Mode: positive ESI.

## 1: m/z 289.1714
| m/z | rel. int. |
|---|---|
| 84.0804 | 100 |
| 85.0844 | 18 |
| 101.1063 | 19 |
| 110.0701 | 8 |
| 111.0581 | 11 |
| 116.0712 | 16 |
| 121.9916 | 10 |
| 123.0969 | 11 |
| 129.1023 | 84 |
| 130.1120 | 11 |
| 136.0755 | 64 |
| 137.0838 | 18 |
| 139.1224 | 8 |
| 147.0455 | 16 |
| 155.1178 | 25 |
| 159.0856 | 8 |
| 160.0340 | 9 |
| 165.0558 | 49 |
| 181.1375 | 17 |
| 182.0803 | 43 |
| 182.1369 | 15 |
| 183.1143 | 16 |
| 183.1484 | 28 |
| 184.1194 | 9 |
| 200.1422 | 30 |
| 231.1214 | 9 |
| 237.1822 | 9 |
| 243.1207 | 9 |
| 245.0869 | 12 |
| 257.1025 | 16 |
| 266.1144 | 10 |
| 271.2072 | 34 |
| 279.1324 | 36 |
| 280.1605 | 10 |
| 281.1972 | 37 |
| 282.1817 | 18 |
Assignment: Low-mass fragments fit 116.0712 C5H10NO2+, 101.1063 C5H13N2+, 84.0804 C5H10N+. Often a marker: 84.0804 (lysine or pipecolate immonium); isomers are possible. Elutes at 1.7 min.

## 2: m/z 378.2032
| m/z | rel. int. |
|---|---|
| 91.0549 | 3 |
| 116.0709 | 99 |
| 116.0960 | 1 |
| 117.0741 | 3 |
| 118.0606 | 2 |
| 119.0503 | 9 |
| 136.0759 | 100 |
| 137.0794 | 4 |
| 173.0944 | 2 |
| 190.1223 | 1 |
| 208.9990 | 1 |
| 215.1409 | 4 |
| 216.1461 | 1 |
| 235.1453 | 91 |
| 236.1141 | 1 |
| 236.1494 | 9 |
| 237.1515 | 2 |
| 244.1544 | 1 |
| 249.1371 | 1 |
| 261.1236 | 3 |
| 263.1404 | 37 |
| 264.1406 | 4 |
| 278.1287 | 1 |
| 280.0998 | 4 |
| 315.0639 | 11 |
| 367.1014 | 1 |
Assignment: [M+H]+ of C19H27N3O5; a weak lead is Tyr-Val-Pro, CC(C)C(NC(=O)C(N)Cc1ccc(O)cc1)C(=O)N1CCCC1C(=O)O or something close to it. Likely class: Carboxylic acids and derivatives. Elutes at 1.7 min.
Peak assignments: 116.0709 C5H10NO2+ | 119.0503 C8H7O+ | 136.0759 C8H10NO+ | 263.1404 C14H19N2O3+
Structure candidates for C19H27N3O5 [M+H]+, most likely first: Tyr-Val-Pro, CC(C)C(NC(=O)C(N)Cc1ccc(O)cc1)C(=O)N1CCCC1C(=O)O, p=70% | Val-Tyr-Pro, CC(C)C(N)C(=O)NC(Cc1ccc(O)cc1)C(=O)N1CCCC1C(=O)O, p=12% | something else, p=18%

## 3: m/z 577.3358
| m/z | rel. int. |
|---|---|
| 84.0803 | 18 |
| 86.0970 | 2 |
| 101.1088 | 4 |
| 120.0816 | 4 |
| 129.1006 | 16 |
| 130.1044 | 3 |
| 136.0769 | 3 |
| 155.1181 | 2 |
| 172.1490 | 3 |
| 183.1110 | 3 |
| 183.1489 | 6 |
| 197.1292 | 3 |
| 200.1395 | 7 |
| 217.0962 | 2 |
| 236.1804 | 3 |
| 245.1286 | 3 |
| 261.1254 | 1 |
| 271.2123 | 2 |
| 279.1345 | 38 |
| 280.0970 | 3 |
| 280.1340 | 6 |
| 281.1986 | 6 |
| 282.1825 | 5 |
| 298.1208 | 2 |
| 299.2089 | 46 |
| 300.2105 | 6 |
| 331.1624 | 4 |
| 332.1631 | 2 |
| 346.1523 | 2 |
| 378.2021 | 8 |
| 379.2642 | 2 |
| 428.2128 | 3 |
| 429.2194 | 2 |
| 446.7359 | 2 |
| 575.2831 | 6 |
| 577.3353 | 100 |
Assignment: Likely formula C28H44N6O7 ([M+H]+, ion C28H45N6O7+). Elutes at 1.7 min.
Peak assignments: 84.0803 C5H10N+ | 86.0970 C5H12N+ | 120.0816 C8H10N+ | 136.0769 C8H10NO+ | 155.1181 C8H15N2O+ | 183.1489 C10H19N2O+ | 197.1292 C10H17N2O2+ | 200.1395 C9H18N3O2+ | 245.1286 C14H17N2O2+ | 271.2123 C13H27N4O2+ | 280.0970 C17H14NO3+ | 280.1340 C18H18NO2+ | 332.1631 C17H22N3O4+ | 378.2021 C19H28N3O5+ | 577.3353 C28H45N6O7+ precursor

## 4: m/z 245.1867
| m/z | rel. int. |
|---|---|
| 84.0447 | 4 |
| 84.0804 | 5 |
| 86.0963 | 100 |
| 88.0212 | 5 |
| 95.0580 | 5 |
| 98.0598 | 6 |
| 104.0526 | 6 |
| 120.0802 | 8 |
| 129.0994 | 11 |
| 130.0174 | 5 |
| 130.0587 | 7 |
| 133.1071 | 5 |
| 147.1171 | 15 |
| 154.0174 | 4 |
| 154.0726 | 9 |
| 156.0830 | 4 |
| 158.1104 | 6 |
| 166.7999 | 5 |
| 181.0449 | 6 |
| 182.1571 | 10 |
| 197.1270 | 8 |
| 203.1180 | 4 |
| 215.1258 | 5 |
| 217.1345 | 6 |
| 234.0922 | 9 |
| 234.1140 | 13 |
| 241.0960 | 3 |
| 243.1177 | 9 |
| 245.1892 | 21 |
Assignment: Likely formula C12H24N2O3 ([M+H]+, ion C12H25N2O3+). Likely class: Carboxylic acids and derivatives. Elutes at 1.7 min.
Peak assignments: 84.0447 C4H6NO+ | 84.0804 C5H10N+ | 86.0963 C5H12N+ | 98.0598 C5H8NO+ | 120.0802 C8H10N+ | 147.1171 C11H15+ | 197.1270 C10H17N2O2+

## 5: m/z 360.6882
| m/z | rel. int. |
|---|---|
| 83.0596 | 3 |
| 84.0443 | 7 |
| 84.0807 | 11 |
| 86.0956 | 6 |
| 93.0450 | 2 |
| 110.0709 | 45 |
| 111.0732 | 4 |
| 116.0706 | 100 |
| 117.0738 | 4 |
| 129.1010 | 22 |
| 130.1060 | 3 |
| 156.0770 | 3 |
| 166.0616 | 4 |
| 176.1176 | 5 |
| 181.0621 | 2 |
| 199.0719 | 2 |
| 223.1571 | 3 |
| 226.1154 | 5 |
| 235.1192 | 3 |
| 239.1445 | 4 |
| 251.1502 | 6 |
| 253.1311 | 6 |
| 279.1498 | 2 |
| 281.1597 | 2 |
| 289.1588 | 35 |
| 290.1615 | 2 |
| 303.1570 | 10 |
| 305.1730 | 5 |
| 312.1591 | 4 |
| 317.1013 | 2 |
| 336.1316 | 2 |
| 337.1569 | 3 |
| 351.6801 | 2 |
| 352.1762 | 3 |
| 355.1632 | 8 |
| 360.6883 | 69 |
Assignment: Low-mass fragments fit 116.0706 C5H10NO2+, 86.0956 C5H12N+, 84.0807 C5H10N+. Elutes at 1.7 min.

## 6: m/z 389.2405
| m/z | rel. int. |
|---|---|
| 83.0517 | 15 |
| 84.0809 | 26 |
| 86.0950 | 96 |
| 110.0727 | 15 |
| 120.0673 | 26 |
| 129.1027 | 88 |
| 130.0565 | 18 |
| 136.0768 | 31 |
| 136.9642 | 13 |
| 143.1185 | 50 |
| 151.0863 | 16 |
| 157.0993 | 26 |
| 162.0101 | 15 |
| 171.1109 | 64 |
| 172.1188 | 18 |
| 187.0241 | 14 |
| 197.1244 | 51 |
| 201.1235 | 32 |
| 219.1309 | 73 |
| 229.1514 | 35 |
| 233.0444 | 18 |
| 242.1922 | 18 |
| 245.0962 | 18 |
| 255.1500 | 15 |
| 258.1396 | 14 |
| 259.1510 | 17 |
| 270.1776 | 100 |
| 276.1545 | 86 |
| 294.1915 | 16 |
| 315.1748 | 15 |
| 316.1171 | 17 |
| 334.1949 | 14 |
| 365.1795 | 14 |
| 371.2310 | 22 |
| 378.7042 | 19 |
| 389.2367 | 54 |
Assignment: Likely formula C17H32N4O6 ([M+H]+, ion C17H33N4O6+). Likely class: Polypeptides. Elutes at 1.8 min.
Peak assignments: 84.0809 C5H10N+ | 86.0950 C5H12N+ | 129.1027 C6H13N2O+ | 136.0768 C8H10NO+ | 143.1185 C7H15N2O+ | 151.0863 C8H11N2O+ | 157.0993 C12H13+ | 171.1109 C8H15N2O2+ | 197.1244 C5H17N4O4+ | 201.1235 C9H17N2O3+ | 255.1500 C16H19N2O+ | 259.1510 C13H23O5+ | 276.1545 C11H22N3O5+ | 294.1915 C13H28NO6+ | 334.1949 C14H28N3O6+ | 371.2310 C17H31N4O5+ | 389.2367 C17H33N4O6+ precursor

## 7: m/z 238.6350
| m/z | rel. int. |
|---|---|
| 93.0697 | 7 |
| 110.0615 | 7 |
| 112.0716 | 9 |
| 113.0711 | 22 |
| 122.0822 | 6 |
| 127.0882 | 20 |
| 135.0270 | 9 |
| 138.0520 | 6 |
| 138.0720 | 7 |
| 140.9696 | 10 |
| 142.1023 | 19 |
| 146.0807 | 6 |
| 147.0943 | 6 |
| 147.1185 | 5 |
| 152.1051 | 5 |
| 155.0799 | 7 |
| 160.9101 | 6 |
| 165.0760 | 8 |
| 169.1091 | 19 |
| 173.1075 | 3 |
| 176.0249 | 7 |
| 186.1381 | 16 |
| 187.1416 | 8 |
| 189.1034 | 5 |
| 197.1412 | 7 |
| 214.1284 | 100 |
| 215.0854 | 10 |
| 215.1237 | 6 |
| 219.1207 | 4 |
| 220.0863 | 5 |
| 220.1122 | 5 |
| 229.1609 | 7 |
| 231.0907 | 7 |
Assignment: No confident match or formula. Elutes at 1.8 min.

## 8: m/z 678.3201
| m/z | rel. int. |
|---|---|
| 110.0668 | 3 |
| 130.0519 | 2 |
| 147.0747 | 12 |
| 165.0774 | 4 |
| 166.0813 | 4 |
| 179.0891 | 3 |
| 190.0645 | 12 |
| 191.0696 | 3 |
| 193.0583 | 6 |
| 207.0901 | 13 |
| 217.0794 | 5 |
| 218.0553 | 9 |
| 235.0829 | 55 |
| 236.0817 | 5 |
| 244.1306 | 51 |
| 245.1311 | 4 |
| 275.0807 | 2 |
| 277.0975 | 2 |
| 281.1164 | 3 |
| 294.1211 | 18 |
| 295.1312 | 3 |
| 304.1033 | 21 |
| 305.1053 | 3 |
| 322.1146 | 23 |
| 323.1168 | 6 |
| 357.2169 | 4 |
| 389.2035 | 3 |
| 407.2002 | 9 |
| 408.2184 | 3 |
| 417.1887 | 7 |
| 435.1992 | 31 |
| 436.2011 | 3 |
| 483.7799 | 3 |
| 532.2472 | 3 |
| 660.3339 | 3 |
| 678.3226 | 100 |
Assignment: Ion formula probably C29H44N9O10+. Elutes at 1.8 min.
Peak assignments: 165.0774 C7H9N4O+ | 166.0813 C4H12N3O4+ | 190.0645 C14H8N+ | 207.0901 C14H11N2+ | 218.0553 C10H8N3O3+ | 236.0817 C14H10N3O+ | 678.3226 C29H44N9O10+ precursor

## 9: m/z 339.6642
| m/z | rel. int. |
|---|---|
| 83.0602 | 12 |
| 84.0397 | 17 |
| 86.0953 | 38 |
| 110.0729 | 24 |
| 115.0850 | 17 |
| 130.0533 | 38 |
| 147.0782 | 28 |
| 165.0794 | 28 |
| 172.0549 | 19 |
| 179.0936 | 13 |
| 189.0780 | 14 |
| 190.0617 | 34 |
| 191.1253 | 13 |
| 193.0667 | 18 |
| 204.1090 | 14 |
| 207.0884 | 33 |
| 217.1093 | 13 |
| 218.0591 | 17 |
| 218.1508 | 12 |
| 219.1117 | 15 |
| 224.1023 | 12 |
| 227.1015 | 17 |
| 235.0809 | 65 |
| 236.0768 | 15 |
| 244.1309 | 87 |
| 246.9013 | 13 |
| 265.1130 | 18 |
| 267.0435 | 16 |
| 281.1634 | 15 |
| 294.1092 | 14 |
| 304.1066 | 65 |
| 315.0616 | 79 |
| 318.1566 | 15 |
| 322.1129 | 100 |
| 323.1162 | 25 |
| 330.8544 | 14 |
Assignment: Low-mass fragments fit 115.0850 C5H11N2O+, 86.0953 C5H12N+. Often a marker: 86.0953 (leucine or isoleucine immonium); isomers are possible. Elutes at 1.8 min.

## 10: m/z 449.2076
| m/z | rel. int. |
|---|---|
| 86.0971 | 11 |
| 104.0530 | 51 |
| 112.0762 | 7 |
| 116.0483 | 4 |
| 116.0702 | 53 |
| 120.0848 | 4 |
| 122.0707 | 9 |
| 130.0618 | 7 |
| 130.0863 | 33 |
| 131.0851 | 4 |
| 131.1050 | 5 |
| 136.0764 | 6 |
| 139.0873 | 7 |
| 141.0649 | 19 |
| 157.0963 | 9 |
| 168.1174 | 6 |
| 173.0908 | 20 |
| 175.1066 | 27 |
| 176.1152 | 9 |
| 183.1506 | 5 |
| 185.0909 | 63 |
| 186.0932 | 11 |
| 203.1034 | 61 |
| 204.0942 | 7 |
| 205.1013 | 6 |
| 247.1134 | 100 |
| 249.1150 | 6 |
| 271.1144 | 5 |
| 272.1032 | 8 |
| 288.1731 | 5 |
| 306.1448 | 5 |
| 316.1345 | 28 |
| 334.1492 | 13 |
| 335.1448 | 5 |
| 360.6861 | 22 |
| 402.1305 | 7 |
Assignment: Likely CSCCC(NC(=O)C(NC(=O)C(N)C(C)O)C(C)O)C(=O)N1CCCC1C(=O)O or a close isomer (C18H32N4O7S, [M+H]+). Likely class: Carboxylic acids and derivatives. Elutes at 1.8 min.
Peak assignments: 86.0971 C5H12N+ | 104.0530 C4H10NS+ | 112.0762 C6H10NO+ | 116.0483 C8H6N+ | 116.0702 C5H10NO2+ | 120.0848 C5H14NS+ | 122.0707 C6H8N3+ | 130.0618 C4H8N3O2+ | 130.0863 C6H12NO2+ | 131.0851 C10H11+ | 136.0764 C8H10NO+ | 139.0873 C7H11N2O+ | 141.0649 C6H9N2O2+ | 157.0963 C7H13N2O2+ | 173.0908 C7H13N2O3+ | 175.1066 C7H15N2O3+ | 183.1506 C10H19N2O+ | 185.0909 C8H13N2O3+ | 203.1034 C8H15N2O4+ | 247.1134 C15H19OS+ | 288.1731 C13H26N3O2S+ | 335.1448 C17H23N2O3S+
Structure candidates for C18H32N4O7S [M+H]+, most likely first: CSCCC(NC(=O)C(NC(=O)C(N)C(C)O)C(C)O)C(=O)N1CCCC1C(=O)O, p=76% | something else, p=24%

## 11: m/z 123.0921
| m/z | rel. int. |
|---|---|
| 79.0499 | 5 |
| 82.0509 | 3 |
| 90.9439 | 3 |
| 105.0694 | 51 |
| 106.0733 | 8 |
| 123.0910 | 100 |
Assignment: Likely formula C7H10N2 ([M+H]+, ion C7H11N2+). Elutes at 1.8 min.

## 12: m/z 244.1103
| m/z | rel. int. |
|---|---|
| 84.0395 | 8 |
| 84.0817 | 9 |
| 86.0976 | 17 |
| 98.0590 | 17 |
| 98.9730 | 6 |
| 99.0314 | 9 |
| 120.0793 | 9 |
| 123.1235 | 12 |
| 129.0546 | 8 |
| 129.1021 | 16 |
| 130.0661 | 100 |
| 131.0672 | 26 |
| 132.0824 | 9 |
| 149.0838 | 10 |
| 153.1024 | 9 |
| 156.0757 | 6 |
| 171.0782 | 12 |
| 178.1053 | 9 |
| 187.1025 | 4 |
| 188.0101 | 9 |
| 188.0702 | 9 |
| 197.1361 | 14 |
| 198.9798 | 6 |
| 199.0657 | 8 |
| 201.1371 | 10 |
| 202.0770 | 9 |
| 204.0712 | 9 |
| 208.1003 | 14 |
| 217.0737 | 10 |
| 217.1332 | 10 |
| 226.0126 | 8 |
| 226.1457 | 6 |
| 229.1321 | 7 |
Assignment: Ion formula probably C13H14N3O2+. This scan alone may not settle the call. Elutes at 1.8 min.
Peak assignments: 84.0817 C5H10N+ | 98.0590 C5H8NO+ | 120.0793 C8H10N+ | 130.0661 C9H8N+ | 156.0757 C6H10N3O2+ | 188.0702 C11H10NO2+

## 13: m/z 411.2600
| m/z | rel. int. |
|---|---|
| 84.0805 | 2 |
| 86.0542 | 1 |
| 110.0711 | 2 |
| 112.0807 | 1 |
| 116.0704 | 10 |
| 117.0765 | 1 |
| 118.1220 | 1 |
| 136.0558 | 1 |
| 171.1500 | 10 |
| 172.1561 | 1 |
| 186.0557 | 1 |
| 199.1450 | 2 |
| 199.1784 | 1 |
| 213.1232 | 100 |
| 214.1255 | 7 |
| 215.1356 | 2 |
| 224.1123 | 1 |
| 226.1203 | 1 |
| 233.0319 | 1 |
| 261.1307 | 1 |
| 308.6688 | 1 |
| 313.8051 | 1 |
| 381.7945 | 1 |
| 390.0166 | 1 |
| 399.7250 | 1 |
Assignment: Likely CC(C)C(N)C(=O)NC(C(=O)N1CCCC1C(=O)N1CCCC1C(=O)O)C(C)C or a close isomer (C20H34N4O5, [M+H]+). Likely class: Polypeptides. Elutes at 1.8 min.
Peak assignments: 116.0704 C5H10NO2+ | 171.1500 C9H19N2O+ | 213.1232 C10H17N2O3+
Structure candidates for C20H34N4O5 [M+H]+, most likely first: CC(C)C(N)C(=O)NC(C(=O)N1CCCC1C(=O)N1CCCC1C(=O)O)C(C)C, p=77% | something else, p=23%

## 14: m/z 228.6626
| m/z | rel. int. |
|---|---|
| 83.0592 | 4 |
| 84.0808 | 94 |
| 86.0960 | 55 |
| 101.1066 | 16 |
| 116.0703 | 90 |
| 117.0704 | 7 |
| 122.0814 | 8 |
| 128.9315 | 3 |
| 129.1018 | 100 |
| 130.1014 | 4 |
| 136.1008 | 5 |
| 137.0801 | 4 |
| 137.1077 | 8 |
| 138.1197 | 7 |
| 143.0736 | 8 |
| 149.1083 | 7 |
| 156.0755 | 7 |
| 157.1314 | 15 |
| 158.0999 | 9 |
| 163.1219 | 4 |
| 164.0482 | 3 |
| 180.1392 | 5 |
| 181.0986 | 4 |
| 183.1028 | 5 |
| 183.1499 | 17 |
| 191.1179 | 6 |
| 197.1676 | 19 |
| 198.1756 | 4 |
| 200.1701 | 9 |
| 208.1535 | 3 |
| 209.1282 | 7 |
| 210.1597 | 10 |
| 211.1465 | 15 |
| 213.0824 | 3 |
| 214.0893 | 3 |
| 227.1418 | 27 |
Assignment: No confident match or formula. Elutes at 1.9 min.

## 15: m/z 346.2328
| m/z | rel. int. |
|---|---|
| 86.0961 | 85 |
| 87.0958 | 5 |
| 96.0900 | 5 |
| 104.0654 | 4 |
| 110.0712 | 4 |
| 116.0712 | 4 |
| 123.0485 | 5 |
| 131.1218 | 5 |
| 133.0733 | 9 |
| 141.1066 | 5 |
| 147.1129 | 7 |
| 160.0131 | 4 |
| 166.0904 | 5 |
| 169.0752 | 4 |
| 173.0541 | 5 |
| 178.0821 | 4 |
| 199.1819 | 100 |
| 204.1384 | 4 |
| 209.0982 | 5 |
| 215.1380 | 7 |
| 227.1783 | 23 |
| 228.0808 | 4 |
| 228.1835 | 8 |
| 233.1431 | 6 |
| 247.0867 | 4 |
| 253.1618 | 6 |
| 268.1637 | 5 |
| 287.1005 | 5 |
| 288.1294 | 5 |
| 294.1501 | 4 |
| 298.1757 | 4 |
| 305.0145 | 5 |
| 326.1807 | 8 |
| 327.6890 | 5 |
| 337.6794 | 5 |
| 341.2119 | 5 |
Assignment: Likely formula C16H31N3O5 ([M+H]+, ion C16H32N3O5+). This scan alone may not settle the call. Elutes at 1.9 min.
Peak assignments: 86.0961 C5H12N+ | 110.0712 C5H8N3+ | 116.0712 C5H10NO2+ | 147.1129 C6H15N2O2+ | 173.0541 C6H9N2O4+ | 178.0821 C5H12N3O4+ | 199.1819 C11H23N2O+ | 204.1384 C13H18NO+ | 215.1380 C10H19N2O3+ | 268.1637 C13H22N3O3+
Structure candidates for C16H31N3O5 [M+H]+, most likely first: Ile-Ile-Thr, CCC(C)C(N)C(=O)NC(C(=O)NC(C(=O)O)C(C)O)C(C)CC, p=10% | Leu-Ile-Thr, CCC(C)C(NC(=O)C(N)CC(C)C)C(=O)NC(C(=O)O)C(C)O, p=6% | Ile-Leu-Thr, CCC(C)C(N)C(=O)NC(CC(C)C)C(=O)NC(C(=O)O)C(C)O, p=5% | Leu-Leu-Thr, CC(C)CC(N)C(=O)NC(CC(C)C)C(=O)NC(C(=O)O)C(C)O, p=4% | something else, p=75%

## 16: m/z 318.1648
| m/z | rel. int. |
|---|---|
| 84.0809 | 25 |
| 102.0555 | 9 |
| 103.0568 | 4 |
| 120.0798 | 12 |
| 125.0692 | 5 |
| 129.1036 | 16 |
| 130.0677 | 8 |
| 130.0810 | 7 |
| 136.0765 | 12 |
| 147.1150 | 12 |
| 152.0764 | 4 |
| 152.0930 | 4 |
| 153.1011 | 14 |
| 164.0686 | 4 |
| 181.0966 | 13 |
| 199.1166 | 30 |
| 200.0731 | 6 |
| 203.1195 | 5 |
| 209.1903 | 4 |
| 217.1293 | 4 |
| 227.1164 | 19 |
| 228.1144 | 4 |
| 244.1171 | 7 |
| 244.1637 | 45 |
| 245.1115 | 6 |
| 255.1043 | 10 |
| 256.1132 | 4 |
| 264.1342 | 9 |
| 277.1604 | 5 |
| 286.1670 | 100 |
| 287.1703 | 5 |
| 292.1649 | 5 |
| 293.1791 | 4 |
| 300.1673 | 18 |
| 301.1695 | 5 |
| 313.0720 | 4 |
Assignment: Mass differences fit C2H2O3 to 244.1637. Low-mass fragments fit 129.1036 C6H13N2O+, 102.0555 C4H8NO2+, 84.0809 C5H10N+. Often a marker: 84.0809 (lysine or pipecolate immonium); isomers are possible. Elutes at 1.9 min.

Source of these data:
Species named by the depositors: Escherichia coli
Instrument: maXis 4G
Medium: tryptic soy broth
Extract: solid-phase extraction, methanol eluate
Material: culture supernatant
Dataset: AMG Bloom Attack
Repository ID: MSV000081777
